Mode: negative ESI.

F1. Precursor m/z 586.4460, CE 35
(286.1798,16) "C18H24NO2-";(304.1904,100) "C18H26NO3-"
Identity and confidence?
Likely formula C36H61NO5 ([M-H]-, ion C36H60NO5-). Confidence 0.87. It comes off at 200 s.

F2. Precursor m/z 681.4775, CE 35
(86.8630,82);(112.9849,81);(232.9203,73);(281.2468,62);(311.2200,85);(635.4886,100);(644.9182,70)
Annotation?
Ion formula C36H65N4O8-; adduct and structure open. A better scan would help confirm this. It comes off at 190 s.

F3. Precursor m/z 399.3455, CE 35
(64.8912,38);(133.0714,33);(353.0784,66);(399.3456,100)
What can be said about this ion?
Best ion formula, uncertain: C24H47O4-. A better scan would help confirm this. Some main peaks are unassigned, so the spectrum may be mixed. It comes off at 202 s.

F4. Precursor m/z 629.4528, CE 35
(171.1018,5) "C9H15O3-";(211.1329,11) "C12H19O3-";(281.2472,63) "C18H33O2-";(293.2107,14) "C18H29O3-";(311.2212,100) "C18H31O4-";(329.2319,6) "C18H33O5-";(593.4761,86) "C36H65O6- (loss of HCl)"
Best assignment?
Best ion formula, uncertain: C36H66ClO6-. Confidence 0.64. It comes off at 200 s.

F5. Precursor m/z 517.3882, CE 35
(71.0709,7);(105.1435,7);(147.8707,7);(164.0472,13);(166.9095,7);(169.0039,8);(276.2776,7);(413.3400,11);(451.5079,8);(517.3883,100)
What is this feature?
Best ion formula, uncertain: C32H53O5-. It comes off at 204 s.

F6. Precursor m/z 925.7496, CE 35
(171.1015,5) "C9H15O3-";(211.1325,9) "C12H19O3-";(281.2470,63) "C18H33O2-";(293.2103,14) "C18H29O3-";(311.2210,88) "C18H31O4-";(329.2313,7) "C18H33O5-";(593.4760,100) "C36H65O6-"
Identity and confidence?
Best ion formula, uncertain: C58H101O8-. It comes off at 202 s.

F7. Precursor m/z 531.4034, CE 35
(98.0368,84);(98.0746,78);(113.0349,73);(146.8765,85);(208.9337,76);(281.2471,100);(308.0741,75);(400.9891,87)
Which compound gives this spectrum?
Best ion formula, uncertain: C30H59O5S-. A better scan would help confirm this. It comes off at 196 s.

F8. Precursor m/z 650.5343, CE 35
(125.0966,1) "C8H13O-";(185.1175,2) "C10H17O3-";(209.1173,5) "C12H17O3-";(280.2633,2) "C18H34NO-";(291.1952,3) "C18H27O3-";(309.2058,1) "C18H29O4-";(326.2322,6) "C18H32NO4-";(386.2895,5) "C21H40NO5-";(590.4767,15) "C36H64NO5- (loss of C3H8O)";(650.5338,100) "C39H72NO6- precursor"
Annotation?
Best ion formula, uncertain: C39H72NO6-. Confidence 0.54. It comes off at 204 s.

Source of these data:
Organism or sample type: Homo sapiens
Mass spectrometer: Obitrap ID-X Tribrid
Study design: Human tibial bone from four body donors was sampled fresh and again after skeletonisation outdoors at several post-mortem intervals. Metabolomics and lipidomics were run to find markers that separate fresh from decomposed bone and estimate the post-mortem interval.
Sample metadata: method: HILIC, negative ESI, metabolomics; time: 872 days post-mortem; decomposition stage: Skeletonised; material: tibial bone; clinical group: deceased body donor
Study: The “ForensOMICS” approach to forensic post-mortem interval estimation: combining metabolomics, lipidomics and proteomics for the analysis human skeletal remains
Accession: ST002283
